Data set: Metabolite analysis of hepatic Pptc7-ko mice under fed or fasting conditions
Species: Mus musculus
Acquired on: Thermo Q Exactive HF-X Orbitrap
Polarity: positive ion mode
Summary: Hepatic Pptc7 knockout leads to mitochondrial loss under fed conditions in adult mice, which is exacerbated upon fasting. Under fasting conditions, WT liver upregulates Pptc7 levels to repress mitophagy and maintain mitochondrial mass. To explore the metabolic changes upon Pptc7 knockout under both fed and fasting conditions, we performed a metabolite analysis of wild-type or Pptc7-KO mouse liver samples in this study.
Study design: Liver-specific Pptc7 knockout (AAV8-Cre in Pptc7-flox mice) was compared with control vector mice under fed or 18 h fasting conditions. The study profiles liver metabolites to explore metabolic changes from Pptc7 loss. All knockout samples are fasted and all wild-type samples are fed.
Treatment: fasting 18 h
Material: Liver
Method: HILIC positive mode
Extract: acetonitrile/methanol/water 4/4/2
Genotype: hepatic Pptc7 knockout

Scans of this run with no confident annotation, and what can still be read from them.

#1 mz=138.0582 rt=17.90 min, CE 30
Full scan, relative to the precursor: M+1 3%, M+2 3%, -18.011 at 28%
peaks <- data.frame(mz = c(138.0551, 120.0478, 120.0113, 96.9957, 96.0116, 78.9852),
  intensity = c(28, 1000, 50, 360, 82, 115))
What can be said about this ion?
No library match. Formula: undetermined. Mass differences fit H2O to 120.0478, C3H9N to 78.9852.

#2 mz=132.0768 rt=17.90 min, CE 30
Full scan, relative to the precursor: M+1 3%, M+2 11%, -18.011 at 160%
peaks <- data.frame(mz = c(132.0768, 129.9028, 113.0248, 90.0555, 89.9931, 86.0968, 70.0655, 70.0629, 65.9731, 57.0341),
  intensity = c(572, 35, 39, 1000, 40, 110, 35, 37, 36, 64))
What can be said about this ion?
[M+H]+ of C4H9N3O2, probably Creatine, CN(CC(=O)O)C(=N)N. Likely class: Carboxylic acids and derivatives.
Candidates for C4H9N3O2 [M+H]+, with the chance of each: 0.86 Creatine, CN(CC(=O)O)C(=N)N; 0.14 not listed
Peak assignments: 57.0341 C3H5O+ loss of CH5N3O; 90.0555 C3H8NO2+ loss of CH2N2; 132.0768 precursor

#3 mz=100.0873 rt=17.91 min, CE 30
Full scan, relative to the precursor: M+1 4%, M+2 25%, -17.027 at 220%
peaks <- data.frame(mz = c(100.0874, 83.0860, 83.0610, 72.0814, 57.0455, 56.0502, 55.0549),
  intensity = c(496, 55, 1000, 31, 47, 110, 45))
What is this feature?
Ion C4H10N3+, likely [M+H]+ of C4H9N3; structure open.
Peak assignments: 56.0502 C3H6N+ loss of CH4N2; 57.0455 C2H5N2+ loss of C2H5N; 83.0610 C4H7N2+ loss of NH3; 100.0874 precursor

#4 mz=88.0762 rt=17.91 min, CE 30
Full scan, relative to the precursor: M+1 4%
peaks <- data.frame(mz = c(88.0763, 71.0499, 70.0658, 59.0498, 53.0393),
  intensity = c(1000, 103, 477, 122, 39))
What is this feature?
Ion C4H10NO+, likely [M+H]+ of C4H9NO; structure open.
Candidates for C4H9NO [M+H]+, with the chance of each: 0.12 3-aminobut-3-en-2-ol, C=C(N)C(C)O; 0.04 1-aminobut-3-en-1-ol, C=CCC(N)O; 0.04 2-methylazetidin-2-ol, CC1(O)CCN1; 0.80 not listed
Peak assignments: 53.0393 C4H5+ loss of H2O + NH3; 59.0498 C3H7O+ loss of CH3N; 70.0658 C4H8N+ loss of H2O; 71.0499 C4H7O+ loss of NH3; 88.0763 precursor

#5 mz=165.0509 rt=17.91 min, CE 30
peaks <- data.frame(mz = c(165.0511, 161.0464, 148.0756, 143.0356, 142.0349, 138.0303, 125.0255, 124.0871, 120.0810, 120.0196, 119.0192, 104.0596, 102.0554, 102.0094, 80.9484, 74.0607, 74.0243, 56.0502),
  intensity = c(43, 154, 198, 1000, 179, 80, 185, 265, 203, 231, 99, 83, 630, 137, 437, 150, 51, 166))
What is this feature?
Reads as magnesium adduct ion (MgC6H9N2O2+). A better scan would help confirm this.

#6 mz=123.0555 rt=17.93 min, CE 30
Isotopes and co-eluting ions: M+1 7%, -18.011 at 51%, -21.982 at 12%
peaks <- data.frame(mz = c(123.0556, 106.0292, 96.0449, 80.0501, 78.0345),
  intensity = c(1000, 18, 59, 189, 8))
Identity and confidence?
[M+H]+ of C6H6N2O; best candidate, uncertain: Nicotinamide, NC(=O)c1cccnc1. Likely class: Pyridines and derivatives.
Candidates for C6H6N2O [M+H]+, with the chance of each: 0.65 Nicotinamide, NC(=O)c1cccnc1; 0.35 not listed
Peak assignments: 78.0345 C5H4N+ loss of CH3NO; 80.0501 C5H6N+ loss of HNCO; 96.0449 C5H6NO+ loss of HCN; 106.0292 C6H4NO+ loss of NH3; 123.0556 precursor

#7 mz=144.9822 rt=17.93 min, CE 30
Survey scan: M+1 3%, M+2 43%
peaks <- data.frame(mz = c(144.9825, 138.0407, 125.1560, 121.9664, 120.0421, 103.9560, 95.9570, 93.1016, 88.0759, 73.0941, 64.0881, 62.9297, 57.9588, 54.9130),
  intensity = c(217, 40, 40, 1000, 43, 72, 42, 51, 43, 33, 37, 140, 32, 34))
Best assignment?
Likely inorganic or metal-containing ion. A better scan would help confirm this.

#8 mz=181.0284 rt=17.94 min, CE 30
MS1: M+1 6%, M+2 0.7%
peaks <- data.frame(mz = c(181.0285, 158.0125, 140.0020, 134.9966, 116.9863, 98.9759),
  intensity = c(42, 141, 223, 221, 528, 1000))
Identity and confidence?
Reads as calcium adduct ion (CaC6H9N2O2+).

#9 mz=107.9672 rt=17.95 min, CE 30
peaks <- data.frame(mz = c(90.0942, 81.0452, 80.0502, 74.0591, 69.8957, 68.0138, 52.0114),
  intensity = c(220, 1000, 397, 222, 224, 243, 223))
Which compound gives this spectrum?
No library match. Formula: undetermined.

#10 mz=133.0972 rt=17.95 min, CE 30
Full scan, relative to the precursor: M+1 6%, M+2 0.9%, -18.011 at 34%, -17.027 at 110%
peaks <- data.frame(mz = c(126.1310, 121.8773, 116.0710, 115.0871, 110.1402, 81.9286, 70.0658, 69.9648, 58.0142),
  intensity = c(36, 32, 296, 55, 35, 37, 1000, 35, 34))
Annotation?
[M+H]+ of C5H12N2O2, probably Ornithine, NCCCC(N)C(=O)O. Likely class: Carboxylic acids and derivatives.
Candidates for C5H12N2O2 [M+H]+, with the chance of each: 0.82 Ornithine, NCCCC(N)C(=O)O; 0.18 not listed
Peak assignments: 70.0658 C4H8N+ loss of CH5NO2; 115.0871 C5H11N2O+ loss of H2O; 116.0710 C5H10NO2+ loss of NH3

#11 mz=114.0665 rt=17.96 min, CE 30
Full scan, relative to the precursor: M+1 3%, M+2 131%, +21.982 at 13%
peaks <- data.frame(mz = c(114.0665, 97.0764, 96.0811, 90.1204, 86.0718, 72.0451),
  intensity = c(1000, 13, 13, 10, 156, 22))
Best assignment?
Ion C4H8N3O+, likely [M+H]+ of C4H7N3O; structure open. A better scan would help confirm this.
Candidates, with the chance of each: 0.48 Creatinine, CN1CC(=O)NC1=N as [M+H]+; 0.06 Creatine, CN(CC(=O)O)C(=N)N as [M+H-H2O]+; 0.46 not listed
Peak assignments: 72.0451 C3H6NO+ loss of CH2N2; 86.0718 C3H8N3+ loss of CO; 114.0665 precursor

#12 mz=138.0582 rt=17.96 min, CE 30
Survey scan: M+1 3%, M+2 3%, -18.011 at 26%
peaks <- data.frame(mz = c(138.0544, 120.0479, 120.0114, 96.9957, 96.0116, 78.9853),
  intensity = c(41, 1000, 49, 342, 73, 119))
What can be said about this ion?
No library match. Formula: undetermined. Mass differences fit H2O to 120.0479, C3H9N to 78.9853.

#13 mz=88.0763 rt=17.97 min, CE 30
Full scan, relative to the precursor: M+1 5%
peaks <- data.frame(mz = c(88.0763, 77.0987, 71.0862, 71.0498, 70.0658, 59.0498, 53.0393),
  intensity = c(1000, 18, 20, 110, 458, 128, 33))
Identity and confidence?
Ion C4H10NO+, likely [M+H]+ of C4H9NO; structure open.
Candidates for C4H9NO [M+H]+, with the chance of each: 0.12 3-aminobut-3-en-2-ol, C=C(N)C(C)O; 0.04 1-aminobut-3-en-1-ol, C=CCC(N)O; 0.04 2-methylazetidin-2-ol, CC1(O)CCN1; 0.80 not listed
Peak assignments: 53.0393 C4H5+ loss of H2O + NH3; 59.0498 C3H7O+ loss of CH3N; 70.0658 C4H8N+ loss of H2O; 71.0498 C4H7O+ loss of NH3; 88.0763 precursor

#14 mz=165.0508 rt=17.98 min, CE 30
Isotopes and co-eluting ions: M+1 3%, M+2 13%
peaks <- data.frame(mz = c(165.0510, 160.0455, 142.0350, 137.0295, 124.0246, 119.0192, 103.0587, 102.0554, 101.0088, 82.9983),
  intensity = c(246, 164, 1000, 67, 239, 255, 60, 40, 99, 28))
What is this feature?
Reads as magnesium adduct ion (MgC6H9N2O2+).

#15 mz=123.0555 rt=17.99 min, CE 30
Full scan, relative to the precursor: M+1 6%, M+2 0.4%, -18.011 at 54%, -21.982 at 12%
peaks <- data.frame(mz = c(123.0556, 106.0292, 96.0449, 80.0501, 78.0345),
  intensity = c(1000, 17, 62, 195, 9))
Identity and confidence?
[M+H]+ of C6H6N2O; best candidate, uncertain: Nicotinamide, NC(=O)c1cccnc1. Likely class: Pyridines and derivatives.
Candidates for C6H6N2O [M+H]+, with the chance of each: 0.65 Nicotinamide, NC(=O)c1cccnc1; 0.35 not listed
Peak assignments: 78.0345 C5H4N+ loss of CH3NO; 80.0501 C5H6N+ loss of HNCO; 96.0449 C5H6NO+ loss of HCN; 106.0292 C6H4NO+ loss of NH3; 123.0556 precursor

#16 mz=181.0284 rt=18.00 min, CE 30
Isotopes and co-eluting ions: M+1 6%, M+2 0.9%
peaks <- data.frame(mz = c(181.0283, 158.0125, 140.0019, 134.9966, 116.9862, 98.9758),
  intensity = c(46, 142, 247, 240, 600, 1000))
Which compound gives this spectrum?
Reads as calcium adduct ion (CaC6H9N2O2+).

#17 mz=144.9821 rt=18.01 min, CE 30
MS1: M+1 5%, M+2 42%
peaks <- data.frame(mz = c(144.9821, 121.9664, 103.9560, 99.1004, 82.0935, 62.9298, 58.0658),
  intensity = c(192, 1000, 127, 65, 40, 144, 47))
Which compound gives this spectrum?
Likely inorganic or metal-containing ion. A better scan would help confirm this.

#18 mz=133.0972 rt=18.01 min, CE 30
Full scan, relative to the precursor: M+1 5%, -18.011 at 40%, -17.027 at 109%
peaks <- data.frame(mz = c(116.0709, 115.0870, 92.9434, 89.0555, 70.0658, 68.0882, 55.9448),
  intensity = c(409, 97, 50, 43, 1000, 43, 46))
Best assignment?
[M+H]+ of C5H12N2O2, probably Ornithine, NCCCC(N)C(=O)O. Likely class: Carboxylic acids and derivatives.
Candidates for C5H12N2O2 [M+H]+, with the chance of each: 0.83 Ornithine, NCCCC(N)C(=O)O; 0.17 not listed
Peak assignments: 70.0658 C4H8N+ loss of CH5NO2; 115.0870 C5H11N2O+ loss of H2O; 116.0709 C5H10NO2+ loss of NH3

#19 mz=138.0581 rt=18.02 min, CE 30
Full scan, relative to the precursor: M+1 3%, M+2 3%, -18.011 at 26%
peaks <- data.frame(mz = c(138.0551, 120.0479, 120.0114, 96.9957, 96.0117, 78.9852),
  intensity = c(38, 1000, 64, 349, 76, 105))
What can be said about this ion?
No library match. Formula: undetermined. Mass differences fit H2O to 120.0479, C3H9N to 78.9852.

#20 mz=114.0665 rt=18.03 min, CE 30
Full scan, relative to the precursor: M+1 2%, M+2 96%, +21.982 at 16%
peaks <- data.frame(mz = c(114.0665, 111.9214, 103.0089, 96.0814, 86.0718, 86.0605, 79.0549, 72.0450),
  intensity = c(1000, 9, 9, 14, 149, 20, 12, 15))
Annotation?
Tentatively Creatinine, CN1CC(=O)NC1=N or a related isomer (C4H7N3O, [M+H]+). Likely class: Carboxylic acids and derivatives.
Candidates, with the chance of each: 0.37 Creatinine, CN1CC(=O)NC1=N as [M+H]+; 0.07 Creatine, CN(CC(=O)O)C(=N)N as [M+H-H2O]+; 0.56 not listed
Peak assignments: 72.0450 C3H6NO+ loss of CH2N2; 86.0718 C3H8N3+ loss of CO; 114.0665 precursor

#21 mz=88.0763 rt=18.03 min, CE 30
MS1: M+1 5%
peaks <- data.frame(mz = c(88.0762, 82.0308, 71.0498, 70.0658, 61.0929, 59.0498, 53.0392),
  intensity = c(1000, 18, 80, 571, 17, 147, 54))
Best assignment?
Ion C4H10NO+, likely [M+H]+ of C4H9NO; structure open.
Candidates for C4H9NO [M+H]+, with the chance of each: 0.12 3-aminobut-3-en-2-ol, C=C(N)C(C)O; 0.04 1-aminobut-3-en-1-ol, C=CCC(N)O; 0.04 2-methylazetidin-2-ol, CC1(O)CCN1; 0.80 not listed
Peak assignments: 53.0392 C4H5+ loss of H2O + NH3; 59.0498 C3H7O+ loss of CH3N; 70.0658 C4H8N+ loss of H2O; 71.0498 C4H7O+ loss of NH3; 88.0762 precursor

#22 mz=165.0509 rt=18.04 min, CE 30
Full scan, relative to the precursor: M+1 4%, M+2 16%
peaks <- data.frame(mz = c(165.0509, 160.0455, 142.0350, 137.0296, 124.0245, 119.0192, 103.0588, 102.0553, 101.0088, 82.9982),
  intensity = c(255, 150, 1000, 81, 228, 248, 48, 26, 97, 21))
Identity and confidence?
Reads as magnesium adduct ion (MgC6H9N2O2+).

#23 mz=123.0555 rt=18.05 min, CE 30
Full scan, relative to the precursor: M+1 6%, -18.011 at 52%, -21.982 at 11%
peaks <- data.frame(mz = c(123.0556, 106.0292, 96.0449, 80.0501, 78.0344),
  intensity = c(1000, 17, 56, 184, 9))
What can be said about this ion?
[M+H]+ of C6H6N2O; best candidate, uncertain: Nicotinamide, NC(=O)c1cccnc1. Likely class: Pyridines and derivatives.
Candidates for C6H6N2O [M+H]+, with the chance of each: 0.65 Nicotinamide, NC(=O)c1cccnc1; 0.35 not listed
Peak assignments: 78.0344 C5H4N+ loss of CH3NO; 80.0501 C5H6N+ loss of HNCO; 96.0449 C5H6NO+ loss of HCN; 106.0292 C6H4NO+ loss of NH3; 123.0556 precursor

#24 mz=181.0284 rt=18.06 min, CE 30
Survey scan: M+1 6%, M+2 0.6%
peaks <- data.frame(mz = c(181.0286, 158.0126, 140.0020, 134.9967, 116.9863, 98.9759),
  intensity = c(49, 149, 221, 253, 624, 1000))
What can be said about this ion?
Reads as calcium adduct ion (CaC6H9N2O2+).

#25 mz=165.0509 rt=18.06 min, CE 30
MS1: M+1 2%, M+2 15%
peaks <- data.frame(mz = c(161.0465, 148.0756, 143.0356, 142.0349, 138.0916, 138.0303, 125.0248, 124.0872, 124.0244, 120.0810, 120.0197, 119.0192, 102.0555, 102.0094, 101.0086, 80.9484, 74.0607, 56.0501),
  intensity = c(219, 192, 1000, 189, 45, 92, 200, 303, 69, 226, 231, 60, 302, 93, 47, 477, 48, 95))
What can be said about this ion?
Reads as magnesium adduct ion (MgC6H9N2O2+). A better scan would help confirm this.
